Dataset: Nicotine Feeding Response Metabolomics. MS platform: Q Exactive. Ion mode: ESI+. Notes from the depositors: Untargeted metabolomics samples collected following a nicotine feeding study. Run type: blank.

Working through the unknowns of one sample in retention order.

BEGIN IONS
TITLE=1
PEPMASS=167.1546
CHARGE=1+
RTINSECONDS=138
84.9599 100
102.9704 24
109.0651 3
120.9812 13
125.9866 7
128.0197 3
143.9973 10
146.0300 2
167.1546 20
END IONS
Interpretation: Ion formula probably C10H19N2+. The call may need more than this one scan. Some main peaks are unassigned, so the spectrum may be mixed.

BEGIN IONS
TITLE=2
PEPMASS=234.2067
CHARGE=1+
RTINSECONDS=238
57.0705 10 C4H9+
74.0603 13 C3H8NO+
75.0370 10
97.0647 8 C6H9O+
98.9192 9
119.9982 10
120.9028 8
122.0817 10 C4H12NO3+
135.8813 7
148.9020 8
155.0156 8
184.0293 8
186.1857 34 C11H24NO+
234.2067 100 C12H28NO3+ precursor
END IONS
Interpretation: Ion C12H28NO3+, likely [M+H]+ of C12H27NO3; structure open. Confidence 0.82.

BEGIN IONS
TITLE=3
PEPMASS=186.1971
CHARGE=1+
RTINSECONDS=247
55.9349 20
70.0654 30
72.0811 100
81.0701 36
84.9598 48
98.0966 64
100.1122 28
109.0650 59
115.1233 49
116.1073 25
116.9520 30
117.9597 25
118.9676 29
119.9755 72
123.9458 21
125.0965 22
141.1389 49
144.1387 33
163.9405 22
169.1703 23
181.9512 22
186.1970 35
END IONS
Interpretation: Ion C10H24N3+, likely [M+H]+ of C10H23N3; structure open.

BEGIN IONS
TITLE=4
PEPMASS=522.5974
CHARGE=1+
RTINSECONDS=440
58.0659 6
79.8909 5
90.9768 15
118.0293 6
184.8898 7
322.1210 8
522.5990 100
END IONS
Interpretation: Ion formula probably C36H76N+.

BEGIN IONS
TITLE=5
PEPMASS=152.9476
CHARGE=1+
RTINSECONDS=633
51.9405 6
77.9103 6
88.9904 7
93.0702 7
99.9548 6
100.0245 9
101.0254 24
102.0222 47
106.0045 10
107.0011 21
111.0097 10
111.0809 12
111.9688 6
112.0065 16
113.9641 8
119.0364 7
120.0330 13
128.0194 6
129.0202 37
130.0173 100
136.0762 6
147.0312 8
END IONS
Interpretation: Not annotated.
